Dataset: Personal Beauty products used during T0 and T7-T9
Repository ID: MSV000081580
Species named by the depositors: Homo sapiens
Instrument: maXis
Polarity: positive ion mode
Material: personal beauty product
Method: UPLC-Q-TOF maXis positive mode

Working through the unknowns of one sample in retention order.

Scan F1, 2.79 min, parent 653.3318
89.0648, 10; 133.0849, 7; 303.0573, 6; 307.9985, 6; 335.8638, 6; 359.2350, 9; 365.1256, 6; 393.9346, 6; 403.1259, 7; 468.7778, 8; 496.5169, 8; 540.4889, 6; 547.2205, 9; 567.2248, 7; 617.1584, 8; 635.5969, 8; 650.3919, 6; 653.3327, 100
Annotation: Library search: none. No formula scored well.

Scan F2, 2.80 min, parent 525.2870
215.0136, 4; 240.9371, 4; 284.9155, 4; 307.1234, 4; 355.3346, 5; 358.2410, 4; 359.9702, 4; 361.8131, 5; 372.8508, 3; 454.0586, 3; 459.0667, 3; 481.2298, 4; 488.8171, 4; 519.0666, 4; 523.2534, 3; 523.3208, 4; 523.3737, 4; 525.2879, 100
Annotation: Ion formula probably C22H46NaO12+. This ion alone may not settle the call.

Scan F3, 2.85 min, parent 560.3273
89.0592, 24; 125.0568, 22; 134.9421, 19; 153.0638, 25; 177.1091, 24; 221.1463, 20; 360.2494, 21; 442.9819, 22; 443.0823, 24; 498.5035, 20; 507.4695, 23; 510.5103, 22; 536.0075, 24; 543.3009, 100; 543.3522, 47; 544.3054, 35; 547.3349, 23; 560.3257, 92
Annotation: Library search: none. No formula scored well. Neutral losses: NH3 to 543.3009. Small ions: 89.0592 C4H9O2+. Possible markers: 89.0592 (polyethylene glycol unit).

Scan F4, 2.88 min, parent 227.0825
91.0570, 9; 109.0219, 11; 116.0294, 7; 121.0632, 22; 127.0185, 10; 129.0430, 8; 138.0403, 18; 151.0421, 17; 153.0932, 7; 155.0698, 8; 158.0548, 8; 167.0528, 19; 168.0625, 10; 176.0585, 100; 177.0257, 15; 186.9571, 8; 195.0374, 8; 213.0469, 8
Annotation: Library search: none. Tentative formulas, best first: C13H11N2O2+ (score 0.09, explains 24%).

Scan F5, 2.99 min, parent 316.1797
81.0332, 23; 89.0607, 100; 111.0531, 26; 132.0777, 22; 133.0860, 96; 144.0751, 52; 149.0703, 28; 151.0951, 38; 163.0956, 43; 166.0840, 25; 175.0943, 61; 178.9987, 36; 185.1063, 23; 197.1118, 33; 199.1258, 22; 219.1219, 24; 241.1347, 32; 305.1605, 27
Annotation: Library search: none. No formula scored well. Small ions: 89.0607 C4H9O2+. Possible markers: 89.0607 (polyethylene glycol unit).

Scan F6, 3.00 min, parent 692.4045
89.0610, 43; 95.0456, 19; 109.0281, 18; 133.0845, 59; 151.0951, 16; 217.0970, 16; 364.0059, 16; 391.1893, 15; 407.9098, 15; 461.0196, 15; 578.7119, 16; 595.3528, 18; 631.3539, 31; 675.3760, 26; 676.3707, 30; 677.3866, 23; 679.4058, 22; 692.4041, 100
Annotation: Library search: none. No formula scored well. Neutral losses: NH3 to 675.3760. Small ions: 89.0610 C4H9O2+. Possible markers: 89.0610 (polyethylene glycol unit).

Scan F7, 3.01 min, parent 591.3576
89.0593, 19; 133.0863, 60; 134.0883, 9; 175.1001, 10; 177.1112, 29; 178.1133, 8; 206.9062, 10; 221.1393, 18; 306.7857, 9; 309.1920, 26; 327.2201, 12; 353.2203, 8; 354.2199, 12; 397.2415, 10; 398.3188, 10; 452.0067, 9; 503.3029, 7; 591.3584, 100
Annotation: Likely HO-PEG13-OH, OCCOCCOCCOCCOCCOCCOCCOCCOCCOCCOCCOCCOCCO (C26H54O14, [M+H]+). Class: Organooxygen compounds.
Possible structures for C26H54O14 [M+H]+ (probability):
- HO-PEG13-OH, OCCOCCOCCOCCOCCOCCOCCOCCOCCOCCOCCOCCOCCO (85%)
- other (15%)
Assigned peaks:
- m/z 89.0593 C4H9O2+ (piece *CCOCCO)
- m/z 133.0863 C6H13O3+ (piece *CCOCCOCCO)
- m/z 177.1112 C8H17O4+ (piece *CCOCCOCCOCCO)
- m/z 221.1393 C10H21O5+ (piece *CCOCCOCCOCCOCCO)
- m/z 309.1920 C14H29O7+ (piece *CCOCCOCCOCCOCCOCCOCCO)
- m/z 397.2415 C18H37O9+ (piece *CCOCCOCCOCCOCCOCCOCCOCCOCCO)
- m/z 503.3029 C22H47O12+ (piece *OCCOCCOCCOCCOCCOCCOCCOCCOCCOCCOCCO)
- m/z 591.3584 C26H55O14+ (precursor)

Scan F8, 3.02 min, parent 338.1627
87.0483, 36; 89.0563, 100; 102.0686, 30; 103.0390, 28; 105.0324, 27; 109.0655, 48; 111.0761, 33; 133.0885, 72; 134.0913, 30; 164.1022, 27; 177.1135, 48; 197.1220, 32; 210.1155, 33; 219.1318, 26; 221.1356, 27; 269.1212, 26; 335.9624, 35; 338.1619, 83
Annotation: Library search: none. No formula scored well. Small ions: 109.0655 C7H9O+, 103.0390 C4H7O3+.
